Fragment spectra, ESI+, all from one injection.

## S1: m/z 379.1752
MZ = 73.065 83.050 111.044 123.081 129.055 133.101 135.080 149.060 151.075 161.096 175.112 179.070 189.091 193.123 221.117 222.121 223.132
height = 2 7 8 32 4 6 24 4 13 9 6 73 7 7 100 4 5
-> Low-mass fragments fit 135.080 C9H11O+, 133.101 C10H13+, 123.081 C8H11O+, 111.044 C6H7O2+, 83.050 C5H7O+. Elutes at 1.7 min.

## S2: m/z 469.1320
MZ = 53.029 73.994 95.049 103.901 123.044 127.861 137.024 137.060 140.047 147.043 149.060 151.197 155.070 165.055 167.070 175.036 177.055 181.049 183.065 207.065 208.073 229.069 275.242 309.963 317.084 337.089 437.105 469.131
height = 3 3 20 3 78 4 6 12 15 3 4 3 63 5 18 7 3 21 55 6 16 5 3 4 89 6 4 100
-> Low-mass fragments fit 123.044 C7H7O2+, 95.049 C6H7O+. Elutes at 1.7 min.

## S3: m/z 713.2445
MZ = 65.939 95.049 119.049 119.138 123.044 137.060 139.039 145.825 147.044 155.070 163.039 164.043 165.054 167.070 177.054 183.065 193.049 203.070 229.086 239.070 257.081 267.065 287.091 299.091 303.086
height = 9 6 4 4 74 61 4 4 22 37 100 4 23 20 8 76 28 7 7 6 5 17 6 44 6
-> Low-mass fragments fit 123.044 C7H7O2+, 95.049 C6H7O+. Elutes at 1.7 min.

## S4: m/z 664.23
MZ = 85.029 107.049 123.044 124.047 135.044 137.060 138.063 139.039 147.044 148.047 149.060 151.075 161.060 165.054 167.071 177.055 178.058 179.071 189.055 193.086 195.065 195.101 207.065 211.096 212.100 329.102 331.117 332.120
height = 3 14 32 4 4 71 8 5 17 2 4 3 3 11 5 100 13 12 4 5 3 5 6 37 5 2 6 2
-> Tentative composition C32H39O15+. What was isolated is the M+1 isotope of that ion. Elutes at 1.8 min.

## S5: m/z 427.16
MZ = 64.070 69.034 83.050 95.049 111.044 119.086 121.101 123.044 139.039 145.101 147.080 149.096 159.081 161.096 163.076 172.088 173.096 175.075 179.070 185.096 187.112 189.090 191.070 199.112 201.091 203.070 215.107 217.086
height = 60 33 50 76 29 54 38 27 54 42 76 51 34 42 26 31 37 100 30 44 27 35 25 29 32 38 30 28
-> Low-mass fragments fit 149.096 C10H13O+, 145.101 C11H13+, 139.039 C7H7O3+, 123.044 C7H7O2+, 119.086 C9H11+, 111.044 C6H7O2+, 95.049 C6H7O+, 83.050 C5H7O+, 69.034 C4H5O+. Elutes at 1.8 min.

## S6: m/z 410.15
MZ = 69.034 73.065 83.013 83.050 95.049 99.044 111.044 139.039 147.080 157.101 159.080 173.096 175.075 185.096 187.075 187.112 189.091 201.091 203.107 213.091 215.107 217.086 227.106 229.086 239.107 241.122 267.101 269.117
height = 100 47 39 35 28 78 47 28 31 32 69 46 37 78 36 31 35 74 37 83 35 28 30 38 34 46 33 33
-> Low-mass fragments fit 157.101 C12H13+, 139.039 C7H7O3+, 111.044 C6H7O2+, 99.044 C5H7O2+, 95.049 C6H7O+, 83.050 C5H7O+, 83.013 C4H3O2+, 73.065 C4H9O+, 69.034 C4H5O+. Elutes at 1.8 min.

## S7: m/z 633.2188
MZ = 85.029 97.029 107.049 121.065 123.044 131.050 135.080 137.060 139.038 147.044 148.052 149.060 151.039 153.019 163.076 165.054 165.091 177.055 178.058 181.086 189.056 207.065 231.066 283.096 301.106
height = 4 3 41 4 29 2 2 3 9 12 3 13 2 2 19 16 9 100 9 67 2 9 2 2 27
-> Low-mass fragments fit 165.091 C10H13O2+, 123.044 C7H7O2+, 107.049 C7H7O+. Elutes at 1.8 min.

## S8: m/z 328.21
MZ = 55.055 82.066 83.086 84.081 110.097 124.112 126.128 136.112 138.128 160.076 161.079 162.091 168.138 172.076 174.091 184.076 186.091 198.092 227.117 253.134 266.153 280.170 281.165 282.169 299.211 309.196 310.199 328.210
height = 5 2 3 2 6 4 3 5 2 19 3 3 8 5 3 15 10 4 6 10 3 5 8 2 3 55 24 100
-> Low-mass fragments fit 136.112 C9H14N+, 126.128 C8H16N+, 124.112 C8H14N+, 110.097 C7H12N+, 83.086 C6H11+, 55.055 C4H7+. Elutes at 1.8 min.

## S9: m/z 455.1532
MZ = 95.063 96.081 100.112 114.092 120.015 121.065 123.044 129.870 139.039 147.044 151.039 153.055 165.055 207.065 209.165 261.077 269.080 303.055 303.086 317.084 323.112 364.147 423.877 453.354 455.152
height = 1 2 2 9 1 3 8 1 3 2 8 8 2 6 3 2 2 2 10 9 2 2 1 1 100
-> Low-mass fragments fit 153.055 C8H9O3+, 139.039 C7H7O3+, 123.044 C7H7O2+, 121.065 C8H9O+, 114.092 C6H12NO+, 100.112 C6H14N+, 96.081 C6H10N+. Elutes at 1.8 min.

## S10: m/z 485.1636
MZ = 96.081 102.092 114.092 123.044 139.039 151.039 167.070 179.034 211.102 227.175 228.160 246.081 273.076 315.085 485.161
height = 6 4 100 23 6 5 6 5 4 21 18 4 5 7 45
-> Low-mass fragments fit 139.039 C7H7O3+, 123.044 C7H7O2+, 114.092 C6H12NO+, 96.081 C6H10N+. Elutes at 1.9 min.

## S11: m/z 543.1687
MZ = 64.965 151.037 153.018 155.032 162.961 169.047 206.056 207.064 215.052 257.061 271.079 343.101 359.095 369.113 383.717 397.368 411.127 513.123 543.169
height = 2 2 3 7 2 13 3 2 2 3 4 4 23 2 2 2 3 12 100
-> No confident match or formula. Elutes at 1.9 min.

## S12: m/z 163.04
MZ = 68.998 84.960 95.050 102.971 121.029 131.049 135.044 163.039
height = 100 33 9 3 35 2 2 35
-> No confident match or formula. Elutes at 1.9 min.

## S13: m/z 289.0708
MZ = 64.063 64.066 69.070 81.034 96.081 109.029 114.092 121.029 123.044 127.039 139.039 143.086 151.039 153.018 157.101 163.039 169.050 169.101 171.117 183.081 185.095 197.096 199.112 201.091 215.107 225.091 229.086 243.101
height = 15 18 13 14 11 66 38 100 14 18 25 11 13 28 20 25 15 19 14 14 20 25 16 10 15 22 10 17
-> Low-mass fragments fit 143.086 C11H11+, 139.039 C7H7O3+, 123.044 C7H7O2+, 114.092 C6H12NO+, 109.029 C6H5O2+, 96.081 C6H10N+, 81.034 C5H5O+, 69.070 C5H9+. Elutes at 1.9 min.

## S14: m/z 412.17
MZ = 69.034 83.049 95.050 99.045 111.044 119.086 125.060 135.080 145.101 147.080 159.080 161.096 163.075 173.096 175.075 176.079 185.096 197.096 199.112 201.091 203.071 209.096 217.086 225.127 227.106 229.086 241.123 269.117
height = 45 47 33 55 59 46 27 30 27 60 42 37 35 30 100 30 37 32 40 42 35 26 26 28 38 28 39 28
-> Low-mass fragments fit 145.101 C11H13+, 135.080 C9H11O+, 125.060 C7H9O2+, 119.086 C9H11+, 111.044 C6H7O2+, 99.045 C5H7O2+, 95.050 C6H7O+, 83.049 C5H7O+, 69.034 C4H5O+. Elutes at 1.9 min.

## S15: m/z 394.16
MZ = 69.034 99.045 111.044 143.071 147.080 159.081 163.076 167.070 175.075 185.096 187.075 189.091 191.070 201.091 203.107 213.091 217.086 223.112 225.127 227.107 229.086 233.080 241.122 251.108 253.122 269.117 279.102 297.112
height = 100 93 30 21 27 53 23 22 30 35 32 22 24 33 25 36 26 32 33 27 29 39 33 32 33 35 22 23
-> Low-mass fragments fit 143.071 C7H11O3+, 111.044 C6H7O2+, 99.045 C5H7O2+, 69.034 C4H5O+. Elutes at 1.9 min.

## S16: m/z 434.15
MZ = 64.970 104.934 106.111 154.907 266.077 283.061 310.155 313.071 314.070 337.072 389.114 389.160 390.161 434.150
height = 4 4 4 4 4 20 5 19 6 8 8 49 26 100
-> Tentative composition C20H26NaO9+. What was isolated is the M+1 isotope of that ion. Elutes at 1.9 min.

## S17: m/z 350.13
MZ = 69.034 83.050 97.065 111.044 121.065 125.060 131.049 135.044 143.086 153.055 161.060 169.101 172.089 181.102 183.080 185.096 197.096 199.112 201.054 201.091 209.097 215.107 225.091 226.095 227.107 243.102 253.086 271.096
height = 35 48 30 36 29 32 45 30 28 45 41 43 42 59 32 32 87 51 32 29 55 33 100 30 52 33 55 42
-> Low-mass fragments fit 169.101 C13H13+, 143.086 C11H11+, 125.060 C7H9O2+, 121.065 C8H9O+, 111.044 C6H7O2+, 97.065 C6H9O+, 83.050 C5H7O+. Elutes at 2.0 min.

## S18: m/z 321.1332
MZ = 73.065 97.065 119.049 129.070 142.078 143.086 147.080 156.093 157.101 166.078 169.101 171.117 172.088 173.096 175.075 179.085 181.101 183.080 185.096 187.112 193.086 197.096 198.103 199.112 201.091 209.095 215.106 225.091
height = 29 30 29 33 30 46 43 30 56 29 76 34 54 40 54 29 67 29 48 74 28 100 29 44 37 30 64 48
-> Low-mass fragments fit 171.117 C13H15+, 157.101 C12H13+, 143.086 C11H11+, 129.070 C10H9+, 97.065 C6H9O+, 73.065 C4H9O+. Elutes at 2.0 min.

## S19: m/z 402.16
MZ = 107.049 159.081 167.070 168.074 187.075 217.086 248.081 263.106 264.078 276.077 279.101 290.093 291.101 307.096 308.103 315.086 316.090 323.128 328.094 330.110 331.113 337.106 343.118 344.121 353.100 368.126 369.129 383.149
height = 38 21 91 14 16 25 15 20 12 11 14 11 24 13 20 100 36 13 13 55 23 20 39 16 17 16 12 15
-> Likely calcium adduct ion: CaC14H34O8S+. Elutes at 2.0 min.

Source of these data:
Sample origin: Euphorbiaceae
Mass spectrometer: Q-Exactive Plus
Study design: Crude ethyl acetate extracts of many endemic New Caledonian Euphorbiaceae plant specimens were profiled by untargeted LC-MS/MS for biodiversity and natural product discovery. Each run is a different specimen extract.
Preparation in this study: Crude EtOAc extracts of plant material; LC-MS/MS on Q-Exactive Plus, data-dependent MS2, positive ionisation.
Setting: New Caledonia
Material: plant crude extract
Method: Q-Exactive Plus, ddMS2, positive mode
Extract: ethyl acetate
Study: New Caledonian Euphorbiaceae part2
